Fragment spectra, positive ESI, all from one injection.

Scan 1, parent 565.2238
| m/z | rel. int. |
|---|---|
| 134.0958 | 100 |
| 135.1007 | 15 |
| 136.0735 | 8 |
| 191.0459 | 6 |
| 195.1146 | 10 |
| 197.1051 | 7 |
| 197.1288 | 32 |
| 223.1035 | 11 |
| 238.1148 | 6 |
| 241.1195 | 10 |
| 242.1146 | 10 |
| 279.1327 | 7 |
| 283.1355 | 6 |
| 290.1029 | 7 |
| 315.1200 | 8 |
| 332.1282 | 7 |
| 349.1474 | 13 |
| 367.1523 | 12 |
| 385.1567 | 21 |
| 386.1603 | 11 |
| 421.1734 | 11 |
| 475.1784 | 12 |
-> Neutral losses: C12H20O10 to 241.1195. Low-mass fragments fit 134.0958 C9H12N+. Retention 2.7 min.

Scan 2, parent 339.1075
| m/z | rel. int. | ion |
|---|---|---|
| 83.0602 | 9 |  |
| 91.0533 | 15 | C7H7+ |
| 110.0708 | 9 |  |
| 117.0339 | 21 | C8H5O+ |
| 119.0492 | 39 | C8H7O+ |
| 132.0746 | 7 |  |
| 133.0307 | 9 |  |
| 136.0727 | 8 |  |
| 145.0290 | 44 | C9H5O2+ |
| 146.0315 | 15 |  |
| 147.0436 | 62 | C9H7O2+ |
| 148.0482 | 7 |  |
| 149.0588 | 32 | C9H9O2+ |
| 157.0384 | 8 |  |
| 163.0872 | 7 |  |
| 175.0382 | 100 | C10H7O3+ |
| 176.0408 | 26 |  |
| 177.0524 | 45 |  |
| 178.0559 | 11 |  |
| 179.0715 | 14 |  |
| 207.0658 | 54 |  |
| 208.0676 | 10 |  |
-> C16H19O8+; most likely C16H18O8 as [M+H]+. No structure assigned. Retention 3.3 min.
Chance of each structure for C16H18O8 [M+H]+: COc1cc(C=CC(=O)OCC2OC(=O)CC2O)cc(OC)c1O (in silico) 0.18 | not listed 0.82

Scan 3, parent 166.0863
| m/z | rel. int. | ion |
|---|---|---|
| 72.9383 | 3 |  |
| 77.0388 | 21 | C6H5+ loss of C3H7NO2 |
| 78.0389 | 4 |  |
| 91.0513 | 17 |  |
| 92.0530 | 10 |  |
| 102.0481 | 4 |  |
| 103.0537 | 100 | C8H7+ loss of CH5NO2 |
| 104.0535 | 5 |  |
| 120.0818 | 31 |  |
-> Best ion formula, uncertain: C9H12NO2+. This scan alone may not settle the call. Retention 1.0 min.

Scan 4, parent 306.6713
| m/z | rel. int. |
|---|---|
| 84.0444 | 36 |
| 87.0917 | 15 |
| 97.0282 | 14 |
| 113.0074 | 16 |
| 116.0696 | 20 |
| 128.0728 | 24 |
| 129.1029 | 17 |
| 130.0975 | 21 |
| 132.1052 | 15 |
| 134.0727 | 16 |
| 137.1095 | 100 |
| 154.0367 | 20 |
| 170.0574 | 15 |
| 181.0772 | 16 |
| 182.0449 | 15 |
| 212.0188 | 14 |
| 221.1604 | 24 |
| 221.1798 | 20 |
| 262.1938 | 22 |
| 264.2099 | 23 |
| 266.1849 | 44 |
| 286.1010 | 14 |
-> Low-mass fragments fit 97.0282 C5H5O2+, 87.0917 C4H11N2+, 84.0444 C4H6NO+. Retention 2.5 min.

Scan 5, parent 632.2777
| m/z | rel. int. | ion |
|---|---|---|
| 86.0968 | 13 | C5H12N+ |
| 102.0568 | 27 |  |
| 162.0534 | 9 |  |
| 172.0613 | 95 | C8H6N5+ |
| 181.1032 | 9 |  |
| 203.1017 | 9 | C8H15N2O4+ |
| 203.1380 | 15 | C9H19N2O3+ |
| 209.0610 | 12 |  |
| 213.1226 | 16 | C10H17N2O3+ |
| 215.1399 | 15 |  |
| 231.0943 | 11 |  |
| 241.0840 | 39 | C13H11N3O2+• |
| 245.1113 | 12 | C8H15N5O4+• |
| 259.0937 | 100 | C13H13N3O3+• |
| 260.0916 | 9 |  |
| 301.1057 | 78 | C17H17O5+ |
| 310.1779 | 10 |  |
| 385.1570 | 12 |  |
| 402.1584 | 21 |  |
| 430.1480 | 52 |  |
| 431.1407 | 11 | C16H23N4O10+ |
| 515.2333 | 9 | C22H35N4O10+ |
-> Best ion formula, uncertain: C26H42N5O13+. Retention 3.1 min.
Chance of each structure for C26H41N5O13 [M+H]+: CC(=O)NC(CCC(=O)O)C(=O)NC(CCC(=O)O)C(=O)NC(CCC(=O)O)C(=O)NC(CC(C)C)C(=O)NC(C)C(=O)O (in silico) 0.08 | CCC(C)C(NC(=O)C(CCC(=O)O)NC(=O)C(CCC(=O)O)NC(=O)C(CCC(=O)O)NC(C)=O)C(=O)NC(C)C(=O)O (in silico) 0.03 | not listed 0.89

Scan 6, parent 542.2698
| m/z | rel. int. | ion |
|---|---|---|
| 120.0794 | 18 |  |
| 130.0957 | 14 |  |
| 136.0793 | 14 |  |
| 166.0479 | 18 |  |
| 166.0868 | 17 | C9H12NO2+ |
| 187.1434 | 22 | C9H19N2O2+ |
| 195.1153 | 13 |  |
| 200.0854 | 23 |  |
| 211.1460 | 33 |  |
| 213.1270 | 19 | C15H17O+ |
| 221.1287 | 16 | C12H17N2O2+ |
| 253.1535 | 43 | C13H21N2O3+ |
| 265.1525 | 80 |  |
| 269.1549 | 16 |  |
| 279.1731 | 23 | C20H23O+ |
| 293.1440 | 31 |  |
| 295.1688 | 100 | C20H23O2+ |
| 296.1632 | 16 | C19H22NO2+ |
| 310.1809 | 14 |  |
| 313.1731 | 29 |  |
| 323.1619 | 13 |  |
| 458.2250 | 17 | C21H34N2O9+• |
-> C25H40N3O10+; most likely C25H39N3O10 as [M+H]+. No structure assigned. This scan alone may not settle the call. Retention 3.4 min.
Chance of each structure for C25H39N3O10 [M+H]+: CC(C)CC(NC(=O)C(NCC(=O)C(O)C(O)C(O)CO)C(C)O)C(=O)NC(Cc1ccccc1)C(=O)O (in silico) 0.15 | not listed 0.85

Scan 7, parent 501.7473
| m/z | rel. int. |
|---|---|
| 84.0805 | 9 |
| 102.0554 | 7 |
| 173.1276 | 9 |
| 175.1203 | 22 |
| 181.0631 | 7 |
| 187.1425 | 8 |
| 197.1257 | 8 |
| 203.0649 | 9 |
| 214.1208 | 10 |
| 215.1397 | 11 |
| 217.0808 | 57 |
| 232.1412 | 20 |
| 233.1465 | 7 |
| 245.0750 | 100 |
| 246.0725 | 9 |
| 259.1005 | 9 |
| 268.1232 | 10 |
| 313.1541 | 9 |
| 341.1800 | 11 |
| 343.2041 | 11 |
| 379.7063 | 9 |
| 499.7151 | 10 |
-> Low-mass fragments fit 102.0554 C4H8NO2+, 84.0805 C5H10N+. Retention 3.0 min.

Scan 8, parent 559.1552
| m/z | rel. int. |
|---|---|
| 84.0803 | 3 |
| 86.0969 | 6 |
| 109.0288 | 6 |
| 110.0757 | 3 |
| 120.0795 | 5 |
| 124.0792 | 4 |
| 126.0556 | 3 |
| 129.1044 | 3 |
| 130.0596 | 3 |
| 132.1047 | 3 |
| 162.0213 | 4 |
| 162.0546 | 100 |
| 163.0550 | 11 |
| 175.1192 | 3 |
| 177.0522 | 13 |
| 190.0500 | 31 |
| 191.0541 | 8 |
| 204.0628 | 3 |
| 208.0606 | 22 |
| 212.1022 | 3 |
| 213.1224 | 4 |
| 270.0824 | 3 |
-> Tentative formulas, best first: C18H33N4O12P2+ (score 0.13, explains 83%). Low-mass fragments fit 109.0288 C6H5O2+, 86.0969 C5H12N+. Retention 3.7 min.

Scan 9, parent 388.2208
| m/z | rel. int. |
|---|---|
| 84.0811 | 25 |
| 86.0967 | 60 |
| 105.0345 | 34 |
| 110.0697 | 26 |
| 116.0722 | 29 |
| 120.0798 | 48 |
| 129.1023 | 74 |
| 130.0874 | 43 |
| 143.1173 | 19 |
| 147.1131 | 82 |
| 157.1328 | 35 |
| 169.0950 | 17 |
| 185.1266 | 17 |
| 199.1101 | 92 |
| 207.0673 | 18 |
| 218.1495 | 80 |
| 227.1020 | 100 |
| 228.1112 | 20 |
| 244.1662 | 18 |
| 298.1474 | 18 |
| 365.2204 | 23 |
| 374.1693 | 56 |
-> Low-mass fragments fit 147.1131 C6H15N2O2+, 143.1173 C7H15N2O+, 129.1023 C6H13N2O+, 86.0967 C5H12N+, 84.0811 C5H10N+. Retention 3.3 min.

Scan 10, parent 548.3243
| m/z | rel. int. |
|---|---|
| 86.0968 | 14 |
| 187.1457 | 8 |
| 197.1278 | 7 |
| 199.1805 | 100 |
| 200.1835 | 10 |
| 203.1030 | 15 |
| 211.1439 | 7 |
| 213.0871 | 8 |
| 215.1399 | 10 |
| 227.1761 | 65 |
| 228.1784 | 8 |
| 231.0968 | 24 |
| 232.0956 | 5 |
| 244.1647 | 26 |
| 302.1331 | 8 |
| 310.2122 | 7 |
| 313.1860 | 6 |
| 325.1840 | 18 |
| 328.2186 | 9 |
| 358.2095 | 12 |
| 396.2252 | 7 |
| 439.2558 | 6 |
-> Best ion formula, uncertain: C27H50NO8S+. This spectrum alone may not be enough to confirm it. Much of the strong signal is not assigned to this ion. Retention 3.5 min.

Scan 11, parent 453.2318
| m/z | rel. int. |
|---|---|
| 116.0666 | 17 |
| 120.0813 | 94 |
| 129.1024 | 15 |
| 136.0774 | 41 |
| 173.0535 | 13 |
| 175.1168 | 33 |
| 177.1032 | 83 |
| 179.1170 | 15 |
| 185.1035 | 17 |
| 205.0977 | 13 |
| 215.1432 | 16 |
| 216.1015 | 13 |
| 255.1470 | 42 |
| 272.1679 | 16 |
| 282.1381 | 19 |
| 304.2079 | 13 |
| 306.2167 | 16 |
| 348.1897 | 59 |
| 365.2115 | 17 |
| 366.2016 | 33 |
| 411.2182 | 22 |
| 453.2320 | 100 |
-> Low-mass fragments fit 129.1024 C6H13N2O+. Retention 2.9 min.

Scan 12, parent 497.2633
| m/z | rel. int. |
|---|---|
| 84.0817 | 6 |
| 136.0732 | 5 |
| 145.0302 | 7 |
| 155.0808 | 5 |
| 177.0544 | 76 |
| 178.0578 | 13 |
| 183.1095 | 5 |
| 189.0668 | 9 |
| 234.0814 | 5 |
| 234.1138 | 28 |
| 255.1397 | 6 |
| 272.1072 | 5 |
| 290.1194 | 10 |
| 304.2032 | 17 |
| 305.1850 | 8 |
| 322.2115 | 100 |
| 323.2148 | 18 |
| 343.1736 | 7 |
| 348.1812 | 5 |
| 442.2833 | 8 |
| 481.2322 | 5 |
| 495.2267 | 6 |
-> C28H37N2O6+; most likely C28H36N2O6 as [M+H]+. No structure assigned. Retention 3.8 min.

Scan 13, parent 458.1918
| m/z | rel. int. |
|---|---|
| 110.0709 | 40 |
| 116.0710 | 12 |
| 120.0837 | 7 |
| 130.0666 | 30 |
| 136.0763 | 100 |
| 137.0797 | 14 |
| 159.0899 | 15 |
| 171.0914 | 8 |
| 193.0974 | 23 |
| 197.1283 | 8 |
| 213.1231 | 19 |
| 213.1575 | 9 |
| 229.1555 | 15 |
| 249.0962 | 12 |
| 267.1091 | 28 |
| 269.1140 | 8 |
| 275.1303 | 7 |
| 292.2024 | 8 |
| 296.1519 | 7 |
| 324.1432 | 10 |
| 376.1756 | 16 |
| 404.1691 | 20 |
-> Low-mass fragments fit 171.0914 C11H11N2+, 116.0710 C5H10NO2+, 110.0709 C5H8N3+. Retention 3.3 min.

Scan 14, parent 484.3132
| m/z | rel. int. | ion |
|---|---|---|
| 104.1066 | 14 | C5H14NO+ |
| 110.0680 | 17 |  |
| 116.0713 | 21 | C5H10NO2+ |
| 120.0843 | 16 |  |
| 129.1025 | 15 | C6H13N2O+ |
| 141.1012 | 37 | C7H13N2O+ |
| 147.0434 | 14 | C9H7O2+ |
| 157.1309 | 13 |  |
| 169.0972 | 100 | C8H13N2O2+ |
| 170.0991 | 16 |  |
| 175.1222 | 12 | C11H15N2+ |
| 183.1465 | 42 |  |
| 184.0716 | 12 | C7H10N3O3+ |
| 206.1150 | 17 |  |
| 211.1443 | 79 | C11H19N2O2+ |
| 212.1480 | 16 |  |
| 213.1264 | 14 | C15H17O+ |
| 239.1361 | 12 |  |
| 254.1847 | 17 |  |
| 282.1792 | 51 |  |
| 371.2202 | 18 | C21H29N3O3+• |
| 372.2296 | 13 |  |
-> C23H42N5O6+; most likely C23H41N5O6 as [M+H]+. No structure assigned. Class: Polypeptides. This scan alone may not settle the call. Retention 3.5 min.

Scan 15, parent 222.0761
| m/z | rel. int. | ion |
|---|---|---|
| 79.0567 | 5 |  |
| 89.0396 | 7 |  |
| 91.0537 | 6 | C7H7+ |
| 92.0498 | 9 | C6H6N+ |
| 100.0158 | 5 |  |
| 102.0142 | 5 |  |
| 106.0633 | 6 |  |
| 107.0495 | 18 | C7H7O+ |
| 108.0531 | 5 |  |
| 116.0501 | 85 | C8H6N+ |
| 116.0751 | 7 |  |
| 117.0545 | 7 |  |
| 132.0785 | 5 |  |
| 133.0506 | 9 |  |
| 134.0591 | 71 | C8H8NO+ loss of C3H4O3 |
| 135.0627 | 8 |  |
| 144.0458 | 90 |  |
| 145.0488 | 19 |  |
| 148.0418 | 12 |  |
| 161.1016 | 4 |  |
| 162.0540 | 100 | C9H8NO2+ loss of C2H4O2 |
| 163.0578 | 14 |  |
-> Best ion formula, uncertain: C11H12NO4+. This spectrum alone may not be enough to confirm it. Retention 3.5 min.
Chance of each structure for C11H11NO4 [M+H]+: 3,5-dihydroxy-3-(2-oxopropyl)-1H-indol-2-one, CC(=O)CC1(O)C(=O)Nc2ccc(O)cc21 0.14 | Methyl 5-hydroxyoxindole-3-acetate, COC(=O)CC1C(=O)Nc2ccc(O)cc21 0.10 | not listed 0.76

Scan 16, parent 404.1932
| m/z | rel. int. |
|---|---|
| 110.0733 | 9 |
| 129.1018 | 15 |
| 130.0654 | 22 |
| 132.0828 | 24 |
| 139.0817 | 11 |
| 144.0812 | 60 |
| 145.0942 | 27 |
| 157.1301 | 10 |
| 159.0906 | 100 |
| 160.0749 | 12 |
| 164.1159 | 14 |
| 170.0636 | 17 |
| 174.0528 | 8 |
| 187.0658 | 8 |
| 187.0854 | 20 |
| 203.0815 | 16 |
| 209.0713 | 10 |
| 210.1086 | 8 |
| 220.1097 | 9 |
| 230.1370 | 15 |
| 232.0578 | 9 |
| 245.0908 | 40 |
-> Low-mass fragments fit 130.0654 C9H8N+, 129.1018 C6H13N2O+. Retention 3.0 min.

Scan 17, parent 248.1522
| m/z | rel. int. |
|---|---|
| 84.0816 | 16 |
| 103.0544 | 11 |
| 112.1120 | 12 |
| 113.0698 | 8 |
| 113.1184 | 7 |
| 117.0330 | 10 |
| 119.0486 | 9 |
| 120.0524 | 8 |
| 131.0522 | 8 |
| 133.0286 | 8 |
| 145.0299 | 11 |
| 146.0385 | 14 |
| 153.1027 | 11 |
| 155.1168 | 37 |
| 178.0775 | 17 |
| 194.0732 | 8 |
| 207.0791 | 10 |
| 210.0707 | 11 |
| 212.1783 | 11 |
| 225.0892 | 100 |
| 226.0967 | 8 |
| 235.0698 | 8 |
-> Low-mass fragments fit 112.1120 C7H14N+. Retention 3.3 min.

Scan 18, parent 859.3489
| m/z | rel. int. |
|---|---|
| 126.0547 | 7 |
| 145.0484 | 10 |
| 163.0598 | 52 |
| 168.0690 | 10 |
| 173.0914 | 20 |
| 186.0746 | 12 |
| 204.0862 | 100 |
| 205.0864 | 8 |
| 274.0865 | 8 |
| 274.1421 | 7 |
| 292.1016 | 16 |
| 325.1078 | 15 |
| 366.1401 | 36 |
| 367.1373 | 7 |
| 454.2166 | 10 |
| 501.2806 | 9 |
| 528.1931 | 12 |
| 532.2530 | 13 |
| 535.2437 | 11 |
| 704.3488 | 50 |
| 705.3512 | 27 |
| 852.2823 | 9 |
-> Neutral losses: C12H20O10 to 535.2437. Low-mass fragments fit 173.0914 C7H13N2O3+, 163.0598 C6H11O5+, 126.0547 C6H8NO2+. Retention 2.5 min.

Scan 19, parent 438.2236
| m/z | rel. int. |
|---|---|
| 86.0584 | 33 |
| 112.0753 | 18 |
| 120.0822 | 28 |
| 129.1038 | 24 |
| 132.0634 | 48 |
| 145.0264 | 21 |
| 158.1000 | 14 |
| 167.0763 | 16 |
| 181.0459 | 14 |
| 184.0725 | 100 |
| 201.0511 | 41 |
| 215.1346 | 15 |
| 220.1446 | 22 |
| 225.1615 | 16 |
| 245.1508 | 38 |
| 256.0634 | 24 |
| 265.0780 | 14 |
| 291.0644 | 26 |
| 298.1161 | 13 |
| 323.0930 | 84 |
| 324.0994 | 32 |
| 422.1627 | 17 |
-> Low-mass fragments fit 112.0753 C6H10NO+. Retention 3.6 min.

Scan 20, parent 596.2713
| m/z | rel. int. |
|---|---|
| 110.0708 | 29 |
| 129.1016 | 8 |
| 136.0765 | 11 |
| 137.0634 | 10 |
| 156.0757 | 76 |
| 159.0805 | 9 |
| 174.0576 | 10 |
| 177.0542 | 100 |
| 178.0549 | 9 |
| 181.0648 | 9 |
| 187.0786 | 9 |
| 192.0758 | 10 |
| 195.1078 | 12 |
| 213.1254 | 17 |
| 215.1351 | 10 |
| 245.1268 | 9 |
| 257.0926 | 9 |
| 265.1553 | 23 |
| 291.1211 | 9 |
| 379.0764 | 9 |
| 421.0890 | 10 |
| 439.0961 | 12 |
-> Low-mass fragments fit 110.0708 C5H8N3+. Retention 3.4 min.

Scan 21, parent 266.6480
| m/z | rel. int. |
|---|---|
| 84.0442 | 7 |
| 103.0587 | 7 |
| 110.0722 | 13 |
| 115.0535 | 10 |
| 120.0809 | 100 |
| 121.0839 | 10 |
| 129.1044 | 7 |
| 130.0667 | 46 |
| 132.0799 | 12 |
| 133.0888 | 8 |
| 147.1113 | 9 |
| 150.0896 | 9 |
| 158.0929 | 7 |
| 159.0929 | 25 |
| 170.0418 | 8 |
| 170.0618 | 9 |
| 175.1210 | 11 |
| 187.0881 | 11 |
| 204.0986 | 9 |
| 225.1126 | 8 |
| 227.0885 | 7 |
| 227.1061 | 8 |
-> Unknown. Retention 2.7 min.

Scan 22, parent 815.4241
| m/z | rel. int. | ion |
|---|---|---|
| 186.0864 | 25 | C7H12N3O3+ |
| 257.1251 | 28 | C11H13N8+ |
| 258.1089 | 37 |  |
| 286.1402 | 39 |  |
| 346.1731 | 27 | C14H20N9O2+ |
| 357.1773 | 77 |  |
| 358.1770 | 24 | C20H20N7+ |
| 370.2058 | 22 | C15H32NO9+ |
| 371.1916 | 69 |  |
| 372.1931 | 25 |  |
| 428.2110 | 24 |  |
| 442.2300 | 46 |  |
| 470.2576 | 100 |  |
| 541.2933 | 70 | C19H41N8O10+ |
| 542.2963 | 22 |  |
| 638.3133 | 25 | C28H44N7O10+ |
| 655.3411 | 30 |  |
| 709.3500 | 27 | C31H49N8O11+ |
| 726.3797 | 32 |  |
| 727.3916 | 27 | C27H55N10O13+ loss of C7H4 |
| 798.4092 | 25 |  |
| 815.4286 | 49 | C34H59N10O13+ precursor |
-> Best ion formula, uncertain: C34H59N10O13+. Retention 3.2 min.

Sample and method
Sample origin: Mus musculus
Acquired on: maXis
Study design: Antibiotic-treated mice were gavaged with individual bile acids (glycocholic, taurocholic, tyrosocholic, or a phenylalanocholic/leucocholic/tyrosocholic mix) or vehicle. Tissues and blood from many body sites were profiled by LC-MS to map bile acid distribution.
Extract: methanol-water (7:3)
Health: healthy
Method: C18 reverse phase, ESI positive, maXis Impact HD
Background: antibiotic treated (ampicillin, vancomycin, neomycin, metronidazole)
Material: colon
Treatment: gavage of Tyrosocholic acid
Data set: Antibiotic Mice All Tissue
Repository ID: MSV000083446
